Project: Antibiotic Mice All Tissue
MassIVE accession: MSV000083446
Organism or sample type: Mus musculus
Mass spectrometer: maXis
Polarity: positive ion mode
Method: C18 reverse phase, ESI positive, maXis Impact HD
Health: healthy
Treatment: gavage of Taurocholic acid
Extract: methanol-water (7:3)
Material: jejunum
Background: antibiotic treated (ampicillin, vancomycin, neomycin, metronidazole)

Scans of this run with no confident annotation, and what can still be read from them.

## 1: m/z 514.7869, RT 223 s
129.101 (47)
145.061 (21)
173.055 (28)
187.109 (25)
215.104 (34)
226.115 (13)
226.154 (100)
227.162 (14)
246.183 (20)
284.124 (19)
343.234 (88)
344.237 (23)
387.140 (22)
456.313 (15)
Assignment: Low-mass fragments fit 173.055 C6H9N2O4+, 145.061 C5H9N2O3+. No confident formula. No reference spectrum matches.

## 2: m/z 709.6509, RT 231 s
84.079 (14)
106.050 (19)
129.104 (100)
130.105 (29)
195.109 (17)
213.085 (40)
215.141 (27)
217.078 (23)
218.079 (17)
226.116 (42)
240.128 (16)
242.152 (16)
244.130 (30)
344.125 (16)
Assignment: Low-mass fragments fit 106.050 C3H8NO3+. No confident formula. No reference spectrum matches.

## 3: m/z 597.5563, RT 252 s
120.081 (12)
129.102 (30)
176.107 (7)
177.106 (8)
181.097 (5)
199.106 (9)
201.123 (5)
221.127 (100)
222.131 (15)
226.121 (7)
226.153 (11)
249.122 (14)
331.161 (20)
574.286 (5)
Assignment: Ranked ion formulas (unconfirmed): C36H73N2O4+, score 0.55. Assuming C36H73N2O4+: main product ions: 201.123 C9H17N2O3+, 199.106 C9H15N2O3+, 181.097 C9H13N2O2+, 176.107 C11H14NO+, 129.102 C6H13N2O+, 120.081 C8H10N+. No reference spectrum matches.

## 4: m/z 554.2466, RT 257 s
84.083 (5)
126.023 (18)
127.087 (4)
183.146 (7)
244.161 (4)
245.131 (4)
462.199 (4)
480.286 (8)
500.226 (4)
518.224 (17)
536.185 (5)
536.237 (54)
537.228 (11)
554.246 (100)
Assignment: Neutral losses: H2O to 536.237, 2 H2O to 518.224. Low-mass fragments fit 127.087 C6H11N2O+. No confident formula. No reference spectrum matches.

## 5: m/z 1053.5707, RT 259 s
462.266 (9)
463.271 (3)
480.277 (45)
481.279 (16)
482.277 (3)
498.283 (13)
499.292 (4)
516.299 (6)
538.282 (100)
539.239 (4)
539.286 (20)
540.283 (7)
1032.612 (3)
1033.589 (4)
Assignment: Ion formula C52H90N2NaO14S2+; adduct and structure open. Much of the strong signal is not assigned to this ion.

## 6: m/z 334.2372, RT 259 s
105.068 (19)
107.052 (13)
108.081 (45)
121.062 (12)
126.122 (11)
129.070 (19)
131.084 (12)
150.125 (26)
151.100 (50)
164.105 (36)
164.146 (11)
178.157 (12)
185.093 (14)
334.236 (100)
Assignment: Best ion formula, uncertain: C20H32NO3+.

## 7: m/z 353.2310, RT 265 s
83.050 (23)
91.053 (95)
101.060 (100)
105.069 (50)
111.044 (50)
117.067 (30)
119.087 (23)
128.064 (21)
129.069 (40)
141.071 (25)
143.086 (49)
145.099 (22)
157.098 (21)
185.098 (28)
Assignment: Ion formula C20H33O5+; adduct and structure open. This scan alone may not settle the call.

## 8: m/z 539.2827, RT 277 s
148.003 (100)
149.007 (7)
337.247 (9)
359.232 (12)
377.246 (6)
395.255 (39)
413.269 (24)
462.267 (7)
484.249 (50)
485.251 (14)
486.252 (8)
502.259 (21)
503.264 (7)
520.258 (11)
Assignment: Best ion formula, uncertain: C26H45NNaO7S+. What was isolated is the M+1 isotope of that ion. Confidence 0.68.
